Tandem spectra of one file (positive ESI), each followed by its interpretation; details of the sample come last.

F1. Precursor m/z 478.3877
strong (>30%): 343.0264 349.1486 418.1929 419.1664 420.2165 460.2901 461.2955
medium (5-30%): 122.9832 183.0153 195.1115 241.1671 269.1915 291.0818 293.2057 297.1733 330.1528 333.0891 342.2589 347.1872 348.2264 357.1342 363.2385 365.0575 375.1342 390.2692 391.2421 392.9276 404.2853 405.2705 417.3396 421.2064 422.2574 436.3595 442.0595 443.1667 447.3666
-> Tentative composition C29H52NO4+. A better scan would help confirm this. Some main peaks are unassigned, so the spectrum may be mixed. Retention 1814 s.

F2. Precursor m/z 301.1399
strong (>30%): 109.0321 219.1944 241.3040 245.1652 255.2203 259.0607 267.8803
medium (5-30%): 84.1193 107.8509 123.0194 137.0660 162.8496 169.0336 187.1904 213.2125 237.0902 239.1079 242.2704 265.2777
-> Tentative composition C16H22NaO4+. A better scan would help confirm this. Retention 1819 s.

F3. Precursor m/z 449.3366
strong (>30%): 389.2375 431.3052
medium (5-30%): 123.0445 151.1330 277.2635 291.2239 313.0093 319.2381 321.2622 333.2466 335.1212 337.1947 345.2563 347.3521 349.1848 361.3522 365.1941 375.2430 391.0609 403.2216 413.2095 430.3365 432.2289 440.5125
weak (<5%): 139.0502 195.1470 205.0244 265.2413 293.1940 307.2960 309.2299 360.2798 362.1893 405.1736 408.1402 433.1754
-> Tentative composition C26H45N2O4+. A better scan would help confirm this. Retention 1831 s.

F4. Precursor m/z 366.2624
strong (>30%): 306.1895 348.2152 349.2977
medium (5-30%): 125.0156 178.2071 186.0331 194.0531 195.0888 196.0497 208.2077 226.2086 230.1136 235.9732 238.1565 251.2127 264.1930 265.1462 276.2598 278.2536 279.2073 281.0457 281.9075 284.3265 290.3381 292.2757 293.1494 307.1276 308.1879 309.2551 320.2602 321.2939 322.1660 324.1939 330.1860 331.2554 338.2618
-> Tentative composition C21H36NO4+. A better scan would help confirm this. Some main peaks are unassigned, so the spectrum may be mixed. Retention 1843 s.

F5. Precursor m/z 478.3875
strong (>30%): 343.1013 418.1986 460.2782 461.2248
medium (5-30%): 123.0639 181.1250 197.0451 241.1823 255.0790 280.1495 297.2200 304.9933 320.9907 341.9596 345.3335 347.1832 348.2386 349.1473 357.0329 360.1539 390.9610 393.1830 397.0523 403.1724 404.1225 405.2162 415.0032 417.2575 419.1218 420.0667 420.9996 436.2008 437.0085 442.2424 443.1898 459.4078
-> Tentative composition C29H52NO4+. A better scan would help confirm this. Some main peaks are unassigned, so the spectrum may be mixed. Retention 1852 s.

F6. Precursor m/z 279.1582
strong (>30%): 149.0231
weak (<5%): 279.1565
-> C16H23O4+; most likely C16H22O4 as [M+H]+. No structure assigned. Estimated probability 0.86. Retention 1859 s.
Chance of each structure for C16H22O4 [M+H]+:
  Dibutyl phthalate, CCCCOC(=O)c1ccccc1C(=O)OCCCC, p=26%
  Octyl hydrogen phthalate, CCCCCCCCOC(=O)c1ccccc1C(=O)O, p=7%
  Diisobutyl phthalate, CC(C)COC(=O)c1ccccc1C(=O)OCC(C)C, p=6%
  not listed, p=61%
Fragment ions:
  279.1565 = precursor
  149.0231 = C8H5O3+

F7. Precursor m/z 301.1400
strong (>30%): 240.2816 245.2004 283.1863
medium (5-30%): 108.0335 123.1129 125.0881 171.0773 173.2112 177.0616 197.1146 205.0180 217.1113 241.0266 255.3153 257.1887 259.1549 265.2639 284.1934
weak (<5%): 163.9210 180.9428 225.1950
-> Tentative composition C16H22NaO4+. A better scan would help confirm this. Retention 1860 s.

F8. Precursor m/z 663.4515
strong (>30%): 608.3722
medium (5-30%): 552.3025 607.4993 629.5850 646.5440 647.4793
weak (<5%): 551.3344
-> The ion is C42H64O4P+. A better scan would help confirm this. Some main peaks are unassigned, so the spectrum may be mixed. Retention 1871 s.

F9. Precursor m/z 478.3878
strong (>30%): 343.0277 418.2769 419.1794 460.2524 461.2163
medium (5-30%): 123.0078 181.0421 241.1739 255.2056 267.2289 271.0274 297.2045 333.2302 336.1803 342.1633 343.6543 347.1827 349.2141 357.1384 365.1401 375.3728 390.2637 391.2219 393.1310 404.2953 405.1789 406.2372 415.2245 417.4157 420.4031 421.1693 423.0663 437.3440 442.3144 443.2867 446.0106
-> Tentative composition C29H52NO4+. A better scan would help confirm this. Some main peaks are unassigned, so the spectrum may be mixed. Retention 1883 s.

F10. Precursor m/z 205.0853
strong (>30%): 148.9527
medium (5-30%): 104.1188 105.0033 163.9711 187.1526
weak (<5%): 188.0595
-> Tentative composition C12H13O3+. A better scan would help confirm this. Some main peaks are unassigned, so the spectrum may be mixed. Retention 1888 s.

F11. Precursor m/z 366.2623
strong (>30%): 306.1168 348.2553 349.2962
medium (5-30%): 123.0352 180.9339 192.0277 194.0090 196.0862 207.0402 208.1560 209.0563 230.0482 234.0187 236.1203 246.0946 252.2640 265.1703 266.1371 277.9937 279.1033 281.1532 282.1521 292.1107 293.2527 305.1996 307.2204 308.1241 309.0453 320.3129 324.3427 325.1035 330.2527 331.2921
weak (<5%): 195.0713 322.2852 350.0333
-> Tentative composition C21H36NO4+. A better scan would help confirm this. Some main peaks are unassigned, so the spectrum may be mixed. Retention 1895 s.

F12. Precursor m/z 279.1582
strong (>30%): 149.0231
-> C16H23O4+; most likely C16H22O4 as [M+H]+. No structure assigned. Estimated probability 0.86. Retention 1901 s.
Chance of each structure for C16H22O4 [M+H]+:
  Dibutyl phthalate, CCCCOC(=O)c1ccccc1C(=O)OCCCC, p=26%
  Octyl hydrogen phthalate, CCCCCCCCOC(=O)c1ccccc1C(=O)O, p=7%
  Diisobutyl phthalate, CC(C)COC(=O)c1ccccc1C(=O)OCC(C)C, p=6%
  not listed, p=61%
Fragment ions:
  149.0231 = C8H5O3+

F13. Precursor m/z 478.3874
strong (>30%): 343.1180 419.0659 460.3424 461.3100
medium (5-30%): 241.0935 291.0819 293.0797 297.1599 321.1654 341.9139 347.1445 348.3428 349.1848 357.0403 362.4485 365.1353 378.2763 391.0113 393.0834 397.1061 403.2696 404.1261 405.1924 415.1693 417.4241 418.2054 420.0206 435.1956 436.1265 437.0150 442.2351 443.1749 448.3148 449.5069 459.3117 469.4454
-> Tentative composition C29H52NO4+. A better scan would help confirm this. Some main peaks are unassigned, so the spectrum may be mixed. Retention 1910 s.

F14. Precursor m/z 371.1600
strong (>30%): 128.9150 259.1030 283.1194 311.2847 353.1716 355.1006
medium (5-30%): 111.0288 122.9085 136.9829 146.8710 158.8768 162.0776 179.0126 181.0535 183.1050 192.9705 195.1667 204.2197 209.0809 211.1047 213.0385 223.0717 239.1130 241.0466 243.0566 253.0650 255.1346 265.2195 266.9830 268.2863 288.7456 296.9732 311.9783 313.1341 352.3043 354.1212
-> Tentative composition C20H23N2O5+. Some main peaks are unassigned, so the spectrum may be mixed. Retention 1913 s.

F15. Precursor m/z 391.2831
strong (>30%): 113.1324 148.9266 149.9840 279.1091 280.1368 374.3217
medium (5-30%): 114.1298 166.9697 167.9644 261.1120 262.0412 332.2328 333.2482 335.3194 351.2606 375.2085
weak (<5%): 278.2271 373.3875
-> Tentative composition C24H39O4+. A better scan would help confirm this. Some main peaks are unassigned, so the spectrum may be mixed. Retention 1919 s.

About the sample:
Acquired on: LTQ Velos ETD
Study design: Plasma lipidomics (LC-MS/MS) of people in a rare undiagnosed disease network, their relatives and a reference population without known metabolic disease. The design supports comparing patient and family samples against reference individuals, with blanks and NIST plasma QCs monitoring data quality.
Method: LC-MS/MS lipidomics positive mode
Run type: blank
Project: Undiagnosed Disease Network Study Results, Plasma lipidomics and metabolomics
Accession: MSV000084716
